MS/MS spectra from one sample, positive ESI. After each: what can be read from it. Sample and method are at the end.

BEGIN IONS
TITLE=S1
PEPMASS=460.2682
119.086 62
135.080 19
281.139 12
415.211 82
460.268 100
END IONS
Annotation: Tentative composition C26H38NO6+. RT = 35 s.
Assigned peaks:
- 119.086 = C9H11+
- 135.080 = C9H11O+
- 281.139 = C15H21O5+
- 415.211 = C24H31O6+
- 460.268 = C26H38NO6+ (precursor)

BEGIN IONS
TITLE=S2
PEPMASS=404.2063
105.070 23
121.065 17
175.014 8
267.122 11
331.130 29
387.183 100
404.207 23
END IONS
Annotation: Tentative composition C22H30NO6+. RT = 39 s

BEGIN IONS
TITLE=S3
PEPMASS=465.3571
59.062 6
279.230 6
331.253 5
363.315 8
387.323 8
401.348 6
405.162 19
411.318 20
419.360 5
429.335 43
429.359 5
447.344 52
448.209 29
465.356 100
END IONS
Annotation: Tentative composition C28H49O5+. RT = 54 s.
Assigned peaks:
- 279.230 = C18H31O2+
- 387.323 = C26H43O2+
- 429.335 = C28H45O3+
- 447.344 = C28H47O4+
- 465.356 = C28H49O5+ (precursor)

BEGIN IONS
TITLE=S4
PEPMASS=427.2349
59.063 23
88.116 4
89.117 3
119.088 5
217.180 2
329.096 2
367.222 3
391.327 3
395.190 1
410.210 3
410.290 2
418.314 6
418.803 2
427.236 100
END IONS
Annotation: Mass differences fit NH3 to 410.210. No formula scored well. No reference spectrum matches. RT = 66 s

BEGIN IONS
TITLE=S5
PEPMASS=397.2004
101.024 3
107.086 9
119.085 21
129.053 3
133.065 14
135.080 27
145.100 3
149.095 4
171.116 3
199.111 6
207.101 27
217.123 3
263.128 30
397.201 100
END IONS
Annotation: Tentative composition C24H29O5+. RT = 71 s.
Assigned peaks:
- 101.024 = C4H5O3+
- 107.086 = C8H11+
- 119.085 = C9H11+
- 129.053 = C6H9O3+
- 133.065 = C9H9O+
- 135.080 = C9H11O+
- 145.100 = C11H13+
- 149.095 = C10H13O+
- 171.116 = C13H15+
- 199.111 = C14H15O+
- 207.101 = C12H15O3+
- 217.123 = C14H17O2+
- 263.128 = C15H19O4+
- 397.201 = C24H29O5+ (precursor)
Candidates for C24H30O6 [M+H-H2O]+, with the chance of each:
- 0.10 Dimethyldibenzylidene sorbitol, Cc1ccc(C2OC3COC(c4ccc(C)c(C)c4)OC3C(C(O)CO)O2)cc1C
- 0.03 Cc1cc(C)cc(C2OC3COC(c4cc(C)cc(C)c4)OC3C(C(O)CO)O2)c1
- 0.87 none of these

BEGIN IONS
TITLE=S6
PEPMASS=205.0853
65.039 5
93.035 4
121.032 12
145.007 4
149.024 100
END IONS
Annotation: Likely Monobutyl phthalate, CCCCOC(=O)c1ccccc1C(=O)O or a close isomer (C12H14O4, [M+H-H2O]+). RT = 93 s.
Assigned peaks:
- 65.039 = C5H5+
- 149.024 = C8H5O3+
Candidates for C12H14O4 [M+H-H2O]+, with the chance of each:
- 0.38 Monobutyl phthalate, CCCCOC(=O)c1ccccc1C(=O)O
- 0.62 none of these

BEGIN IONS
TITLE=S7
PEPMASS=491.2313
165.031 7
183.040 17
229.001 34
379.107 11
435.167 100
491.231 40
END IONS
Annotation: Tentative composition C23H41O7P2+. RT = 105 s.
Assigned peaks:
- 165.031 = C5H10O4P+
- 229.001 = C5H11O6P2+
- 379.107 = C15H25O7P2+
- 435.167 = C19H33O7P2+
- 491.231 = C23H41O7P2+ (precursor)

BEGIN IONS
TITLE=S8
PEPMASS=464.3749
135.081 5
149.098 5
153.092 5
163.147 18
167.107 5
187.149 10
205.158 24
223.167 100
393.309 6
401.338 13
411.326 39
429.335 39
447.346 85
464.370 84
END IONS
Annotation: C28H50NO4+; most likely C28H46O4 as [M+NH4]+. No structure assigned. RT = 109 s.
Assigned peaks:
- 153.092 = C9H13O2+
- 163.147 = C12H19+
- 167.107 = C10H15O2+
- 187.149 = C14H19+
- 205.158 = C14H21O+
- 411.326 = C28H43O2+
- 429.335 = C28H45O3+
- 447.346 = C28H47O4+
- 464.370 = C28H50NO4+ (precursor)

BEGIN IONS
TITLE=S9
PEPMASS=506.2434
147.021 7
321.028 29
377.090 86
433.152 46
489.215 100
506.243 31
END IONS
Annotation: C23H42NO7P2+; most likely C23H38O7P2 as [M+NH4]+. No structure assigned. RT = 135 s.
Assigned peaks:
- 147.021 = C5H8O3P+
- 321.028 = C11H15O7P2+
- 377.090 = C15H23O7P2+
- 433.152 = C19H31O7P2+
- 489.215 = C23H39O7P2+
- 506.243 = C23H42NO7P2+ (precursor)
Candidates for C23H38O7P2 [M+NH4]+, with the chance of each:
- 0.18 CC(C)(C)c1cc(C(C)(C)C)c(OP2OCC3(CO2)COP(=O)(O)OC3)c(C(C)(C)C)c1 (in silico)
- 0.82 none of these

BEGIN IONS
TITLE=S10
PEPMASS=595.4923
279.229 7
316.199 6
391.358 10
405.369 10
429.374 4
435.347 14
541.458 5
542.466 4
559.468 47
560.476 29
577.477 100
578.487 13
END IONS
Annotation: C36H67O6+; most likely C36H66O6 as [M+H]+. No structure assigned. RT = 136 s.
Assigned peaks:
- 391.358 = C26H47O2+
- 435.347 = C27H47O4+
- 541.458 = C36H61O3+
- 559.468 = C36H63O4+
- 560.476 = C36H64O4+•
- 578.487 = C36H66O5+•

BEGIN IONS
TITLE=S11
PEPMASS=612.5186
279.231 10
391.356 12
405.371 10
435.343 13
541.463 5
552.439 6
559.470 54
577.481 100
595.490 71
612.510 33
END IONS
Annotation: C36H70NO6+; most likely C36H66O6 as [M+NH4]+. No structure assigned. RT = 136 s.
Assigned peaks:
- 279.231 = C18H31O2+
- 391.356 = C26H47O2+
- 405.371 = C27H49O2+
- 541.463 = C36H61O3+
- 559.470 = C36H63O4+
- 577.481 = C36H65O5+
- 595.490 = C36H67O6+

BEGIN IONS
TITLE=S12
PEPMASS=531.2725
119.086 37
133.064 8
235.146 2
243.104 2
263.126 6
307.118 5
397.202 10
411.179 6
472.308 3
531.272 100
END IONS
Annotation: Tentative composition C33H39O6+. This ion alone may not settle the call. RT = 142 s.
Assigned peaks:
- 119.086 = C9H11+
- 133.064 = C9H9O+
- 235.146 = C18H19+
- 263.126 = C15H19O4+
- 307.118 = C16H19O6+
- 397.202 = C24H29O5+
- 411.179 = C24H27O6+
- 531.272 = C33H39O6+ (precursor)

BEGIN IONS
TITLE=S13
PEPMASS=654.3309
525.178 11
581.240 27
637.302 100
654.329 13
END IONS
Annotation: [M+NH4]+ of C33H50O8P2; best candidate, uncertain: CC(C)(C)c1ccc(OP2(=O)OCC3(CO2)COP(=O)(Oc2ccc(C(C)(C)C)cc2C(C)(C)C)OC3)c(C(C)(C)C)c1. RT = 155 s.
Assigned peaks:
- 525.178 = C25H35O8P2+
- 581.240 = C29H43O8P2+
- 637.302 = C33H51O8P2+
- 654.329 = C33H54NO8P2+ (precursor)
Candidates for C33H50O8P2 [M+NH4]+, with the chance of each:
- 0.63 CC(C)(C)c1ccc(OP2(=O)OCC3(CO2)COP(=O)(Oc2ccc(C(C)(C)C)cc2C(C)(C)C)OC3)c(C(C)(C)C)c1
- 0.37 none of these

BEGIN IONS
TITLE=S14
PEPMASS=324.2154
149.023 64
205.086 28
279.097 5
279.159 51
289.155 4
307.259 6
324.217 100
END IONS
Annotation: The ion is C18H30NO4+. A better scan would help confirm this. RT = 174 s.
Assigned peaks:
- 149.023 = C8H5O3+
- 279.159 = C16H23O4+
- 324.217 = C18H30NO4+ (precursor)

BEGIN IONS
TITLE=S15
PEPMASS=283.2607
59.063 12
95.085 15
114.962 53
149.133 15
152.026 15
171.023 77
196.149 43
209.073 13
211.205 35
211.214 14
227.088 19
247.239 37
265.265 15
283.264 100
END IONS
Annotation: Tentative composition C18H35O2+. A better scan would help confirm this. RT = 177 s

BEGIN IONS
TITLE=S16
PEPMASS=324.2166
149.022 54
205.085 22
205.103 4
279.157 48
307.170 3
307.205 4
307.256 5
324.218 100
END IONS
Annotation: Formula candidates: C18H30NO4+, score 0.53. The first would be C18H29NO4 as [M+H]+. If C18H30NO4+: peaks explained: 279.157 C16H23O4+, 149.022 C8H5O3+. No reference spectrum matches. RT = 202 s

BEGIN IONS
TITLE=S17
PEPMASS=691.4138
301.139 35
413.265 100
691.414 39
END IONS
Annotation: Tentative composition C40H60NaO8+. RT = 204 s.
Assigned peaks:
- 301.139 = C16H22NaO4+
- 413.265 = C24H38NaO4+
- 691.414 = C40H60NaO8+ (precursor)

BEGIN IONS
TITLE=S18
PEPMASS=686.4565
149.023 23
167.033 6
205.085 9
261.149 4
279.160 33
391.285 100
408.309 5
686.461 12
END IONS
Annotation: Formula candidates: C40H64NO8+, score 0.11. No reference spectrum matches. RT = 214 s

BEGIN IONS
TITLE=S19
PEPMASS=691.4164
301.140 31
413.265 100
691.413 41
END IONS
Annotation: Tentative composition C40H60NaO8+. A better scan would help confirm this. RT = 220 s.
Assigned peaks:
- 301.140 = C16H22NaO4+
- 691.413 = C40H60NaO8+ (precursor)

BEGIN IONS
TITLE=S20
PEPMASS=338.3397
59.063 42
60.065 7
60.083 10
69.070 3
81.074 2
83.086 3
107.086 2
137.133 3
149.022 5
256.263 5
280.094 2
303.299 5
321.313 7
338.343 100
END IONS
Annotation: The ion is C22H44NO+. RT = 263 s

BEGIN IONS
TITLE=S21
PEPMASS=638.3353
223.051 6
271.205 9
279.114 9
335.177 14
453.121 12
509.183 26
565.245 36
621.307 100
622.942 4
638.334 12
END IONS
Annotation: Tentative composition C33H54NO7P2+. RT = 289 s.
Assigned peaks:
- 223.051 = C11H12O3P+
- 271.205 = C19H27O+
- 279.114 = C15H20O3P+
- 453.121 = C21H27O7P2+
- 509.183 = C25H35O7P2+
- 565.245 = C29H43O7P2+
- 621.307 = C33H51O7P2+
- 638.334 = C33H54NO7P2+ (precursor)
Candidates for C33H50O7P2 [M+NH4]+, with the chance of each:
- 0.39 CC(C)(C)c1ccc(OP2OCC3(CO2)COP(=O)(Oc2ccc(C(C)(C)C)cc2C(C)(C)C)OC3)c(C(C)(C)C)c1
- 0.61 none of these

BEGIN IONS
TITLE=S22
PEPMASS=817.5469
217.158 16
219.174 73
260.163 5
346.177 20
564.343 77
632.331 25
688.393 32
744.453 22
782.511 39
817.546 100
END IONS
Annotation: C48H73N4O7+; most likely C48H69N3O7 as [M+NH4]+. No structure assigned. RT = 317 s.
Assigned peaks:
- 217.158 = C15H21O+
- 219.174 = C15H23O+
- 564.343 = C33H46N3O5+
- 632.331 = C36H46N3O7+
- 688.393 = C40H54N3O7+
- 744.453 = C44H62N3O7+
- 782.511 = C48H68N3O6+
- 817.546 = C48H73N4O7+ (precursor)
Candidates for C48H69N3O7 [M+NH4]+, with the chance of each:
- 0.12 CC(C)(C)c1cc(Cn2c(=O)n(Cc3cc(C(C)(C)C)c(O)c(C(C)(C)C)c3)c(=O)n(C(O)c3cc(C(C)(C)C)c(O)c(C(C)(C)C)c3)c2=O)cc(C(C)(C)C)c1O (in silico)
- 0.04 CC(C)(C)c1cc(Cn2c(=O)n(Cc3cc(C(C)(C)C)c(O)c(C(C)(C)C)c3)c(=O)n(Cc3cc(C(C)(C)C)c(O)c(C(C)(C)CO)c3)c2=O)cc(C(C)(C)C)c1O (in silico)
- 0.84 none of these

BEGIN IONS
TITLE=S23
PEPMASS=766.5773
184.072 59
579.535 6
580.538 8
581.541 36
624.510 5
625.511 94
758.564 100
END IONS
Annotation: The ion is C44H81NO7P+. Class: Glycerophospholipids. RT = 385 s.
Assigned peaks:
- 184.072 = C5H15NO4P+
- 579.535 = C37H71O4+
- 624.510 = C37H71NO4P+

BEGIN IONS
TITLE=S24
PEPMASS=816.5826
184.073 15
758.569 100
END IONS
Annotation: Tentative composition C48H83NO7P+. A better scan would help confirm this. Much of the strong signal is not assigned to this ion. RT = 390 s

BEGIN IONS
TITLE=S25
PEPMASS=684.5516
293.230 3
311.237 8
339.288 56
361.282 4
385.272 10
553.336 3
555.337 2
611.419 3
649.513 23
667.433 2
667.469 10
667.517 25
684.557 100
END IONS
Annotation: Tentative composition C43H74NO5+. A better scan would help confirm this. RT = 455 s.
Assigned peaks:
- 293.230 = C15H33O5+
- 311.237 = C22H31O+
- 339.288 = C21H39O3+
- 385.272 = C25H37O3+
- 684.557 = C43H74NO5+ (precursor)

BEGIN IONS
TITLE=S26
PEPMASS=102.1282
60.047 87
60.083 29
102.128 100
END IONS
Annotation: Tentative composition C6H16N+. RT = 465 s

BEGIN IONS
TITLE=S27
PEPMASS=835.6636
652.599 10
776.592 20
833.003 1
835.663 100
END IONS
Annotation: Likely the lipid SM 42:2;O2 (C47H93N2O6P, [M+Na]+). RT = 484 s.
Assigned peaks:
- 776.592 = C44H84NNaO6P+
- 835.663 = C47H93N2NaO6P+ (precursor)

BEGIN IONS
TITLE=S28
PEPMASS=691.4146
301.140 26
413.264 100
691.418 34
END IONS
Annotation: C40H60NaO8+; most likely C40H60O8 as [M+Na]+. No structure assigned. RT = 501 s.
Assigned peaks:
- 301.140 = C16H22NaO4+
- 413.264 = C24H38NaO4+
- 691.418 = C40H60NaO8+ (precursor)

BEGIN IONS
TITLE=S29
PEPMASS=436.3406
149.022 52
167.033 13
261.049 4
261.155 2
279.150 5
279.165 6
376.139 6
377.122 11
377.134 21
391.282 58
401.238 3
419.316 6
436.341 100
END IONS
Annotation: The ion is C26H46NO4+. A better scan would help confirm this. RT = 515 s

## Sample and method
Organism or sample type: Homo sapiens
Run details: time: 12 months; method: positive mode QTOF; clinical group: fatty liver disease (NAFLD); material: serum; treatment: subcutaneous leptin
Study: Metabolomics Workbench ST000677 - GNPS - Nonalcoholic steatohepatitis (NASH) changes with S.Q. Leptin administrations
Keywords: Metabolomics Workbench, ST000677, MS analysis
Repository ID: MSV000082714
